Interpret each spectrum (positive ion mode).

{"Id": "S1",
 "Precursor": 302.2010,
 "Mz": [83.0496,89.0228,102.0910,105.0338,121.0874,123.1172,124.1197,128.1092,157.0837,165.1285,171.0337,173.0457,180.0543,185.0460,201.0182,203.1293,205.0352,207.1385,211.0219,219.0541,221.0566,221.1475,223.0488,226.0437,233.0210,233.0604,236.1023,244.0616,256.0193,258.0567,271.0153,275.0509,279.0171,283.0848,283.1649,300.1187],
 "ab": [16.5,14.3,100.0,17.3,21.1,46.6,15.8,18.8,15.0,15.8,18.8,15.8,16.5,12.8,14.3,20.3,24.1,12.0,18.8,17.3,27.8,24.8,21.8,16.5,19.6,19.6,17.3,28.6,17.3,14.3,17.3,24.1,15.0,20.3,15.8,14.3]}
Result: Fragments with one fitting formula: 123.1172 C9H15+, 89.0228 C3H5O3+, 83.0496 C5H7O+. RT 0.8 min.

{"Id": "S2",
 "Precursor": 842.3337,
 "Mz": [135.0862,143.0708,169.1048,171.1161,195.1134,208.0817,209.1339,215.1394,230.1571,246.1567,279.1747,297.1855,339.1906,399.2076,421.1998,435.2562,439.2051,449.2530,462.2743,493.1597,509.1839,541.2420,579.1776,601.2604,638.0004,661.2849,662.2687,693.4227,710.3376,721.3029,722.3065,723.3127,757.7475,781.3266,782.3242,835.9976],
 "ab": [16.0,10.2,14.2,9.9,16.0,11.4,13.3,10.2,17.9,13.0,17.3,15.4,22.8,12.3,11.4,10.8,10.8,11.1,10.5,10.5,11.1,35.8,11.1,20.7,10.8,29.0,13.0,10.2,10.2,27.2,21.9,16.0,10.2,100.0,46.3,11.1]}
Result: Losses from the precursor: C6H12O6 to 662.2687. Fragments with one fitting formula: 171.1161 C13H15+, 143.0708 C7H11O3+. RT 5.0 min.

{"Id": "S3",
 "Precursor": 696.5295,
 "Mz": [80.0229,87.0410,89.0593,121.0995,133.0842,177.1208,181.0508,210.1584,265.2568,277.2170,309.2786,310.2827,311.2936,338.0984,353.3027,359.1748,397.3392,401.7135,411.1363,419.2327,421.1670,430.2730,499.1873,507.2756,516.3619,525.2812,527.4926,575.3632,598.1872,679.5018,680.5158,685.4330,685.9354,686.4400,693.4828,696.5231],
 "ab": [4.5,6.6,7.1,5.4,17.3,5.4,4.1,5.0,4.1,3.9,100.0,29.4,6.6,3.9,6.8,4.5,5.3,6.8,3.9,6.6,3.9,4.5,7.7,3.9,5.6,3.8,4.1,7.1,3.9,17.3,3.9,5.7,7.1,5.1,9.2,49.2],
 "label": ["","","C4H9O2+","","","","","","","","C20H37O2+","","C20H39O2+","","C22H41O3+","","","","","","","","","","","","","","","C36H71O11+","","","","","","C36H74NO11+ precursor"]}
Result: C36H74NO11+; most likely C36H70O11 as [M+NH4]+. No structure assigned. A better scan would help confirm this. Estimated probability 0.73. RT 7.6 min.
Ranked candidates for C36H70O11 [M+NH4]+: CCCCCCCCC=CCCCCCCCC(=O)OCCOCCOCCOCCOCCOCCOCCOCCOCCO: 48%; other: 52%

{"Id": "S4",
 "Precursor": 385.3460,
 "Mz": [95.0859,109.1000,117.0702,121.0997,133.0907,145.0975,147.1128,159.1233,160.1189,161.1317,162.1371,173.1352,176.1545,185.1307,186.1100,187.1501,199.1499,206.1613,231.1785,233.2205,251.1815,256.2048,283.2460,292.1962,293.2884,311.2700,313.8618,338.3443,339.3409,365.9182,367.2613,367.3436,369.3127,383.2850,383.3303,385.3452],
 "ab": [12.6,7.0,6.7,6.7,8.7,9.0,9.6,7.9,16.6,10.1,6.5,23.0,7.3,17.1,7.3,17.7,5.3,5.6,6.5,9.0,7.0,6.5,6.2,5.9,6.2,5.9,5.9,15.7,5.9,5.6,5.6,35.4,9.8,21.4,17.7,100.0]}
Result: Tentative composition C27H45O+. RT 7.9 min.

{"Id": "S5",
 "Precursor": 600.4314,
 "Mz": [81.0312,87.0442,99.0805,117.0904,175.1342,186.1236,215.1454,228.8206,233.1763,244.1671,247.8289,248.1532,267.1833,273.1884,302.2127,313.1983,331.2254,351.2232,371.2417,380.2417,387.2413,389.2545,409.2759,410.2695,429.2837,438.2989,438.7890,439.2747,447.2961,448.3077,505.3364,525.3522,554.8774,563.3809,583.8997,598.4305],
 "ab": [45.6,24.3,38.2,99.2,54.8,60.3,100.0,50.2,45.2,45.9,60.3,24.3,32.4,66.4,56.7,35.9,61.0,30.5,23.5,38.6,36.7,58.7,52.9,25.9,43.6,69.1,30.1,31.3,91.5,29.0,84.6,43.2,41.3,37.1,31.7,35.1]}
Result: Fragments with one fitting formula: 99.0805 C6H11O+, 87.0442 C4H7O2+. RT 9.4 min.

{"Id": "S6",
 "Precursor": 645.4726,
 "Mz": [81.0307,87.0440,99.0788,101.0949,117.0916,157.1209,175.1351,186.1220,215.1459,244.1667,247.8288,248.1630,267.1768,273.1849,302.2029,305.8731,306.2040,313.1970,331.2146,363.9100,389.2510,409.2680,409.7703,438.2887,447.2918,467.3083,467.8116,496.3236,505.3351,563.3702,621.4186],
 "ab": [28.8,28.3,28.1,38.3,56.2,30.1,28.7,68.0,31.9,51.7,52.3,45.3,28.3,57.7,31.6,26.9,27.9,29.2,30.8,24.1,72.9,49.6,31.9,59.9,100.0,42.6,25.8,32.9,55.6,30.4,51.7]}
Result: Fragments with one fitting formula: 117.0916 C6H13O2+, 87.0440 C4H7O2+. RT 9.8 min.

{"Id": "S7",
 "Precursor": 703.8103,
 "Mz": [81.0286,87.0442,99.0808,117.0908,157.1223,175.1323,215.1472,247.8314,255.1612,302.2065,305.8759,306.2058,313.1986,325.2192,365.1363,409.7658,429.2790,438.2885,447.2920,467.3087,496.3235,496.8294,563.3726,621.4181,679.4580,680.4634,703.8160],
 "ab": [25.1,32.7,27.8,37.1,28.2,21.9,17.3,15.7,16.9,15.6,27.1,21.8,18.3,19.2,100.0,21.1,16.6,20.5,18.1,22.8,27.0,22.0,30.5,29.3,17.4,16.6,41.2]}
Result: Fragments with one fitting formula: 157.1223 C9H17O2+, 99.0808 C6H11O+, 87.0442 C4H7O2+. RT 10.5 min.

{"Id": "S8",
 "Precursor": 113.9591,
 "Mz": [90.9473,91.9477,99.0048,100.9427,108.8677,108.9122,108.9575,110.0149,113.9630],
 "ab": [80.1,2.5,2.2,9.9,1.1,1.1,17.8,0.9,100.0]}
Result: Likely inorganic or metal-containing ion. Estimated probability 0.80. RT 11.2 min.

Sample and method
Organism: Homo sapiens
Instrument: maXis
Study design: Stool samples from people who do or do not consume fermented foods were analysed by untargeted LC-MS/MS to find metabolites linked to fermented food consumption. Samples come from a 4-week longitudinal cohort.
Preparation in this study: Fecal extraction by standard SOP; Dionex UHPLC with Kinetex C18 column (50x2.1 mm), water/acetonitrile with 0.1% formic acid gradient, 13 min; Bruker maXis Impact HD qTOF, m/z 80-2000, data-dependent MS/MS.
Sample metadata: material: feces
Title: Danone fermentation study
Tags: fecal, fermentation, fermented foods
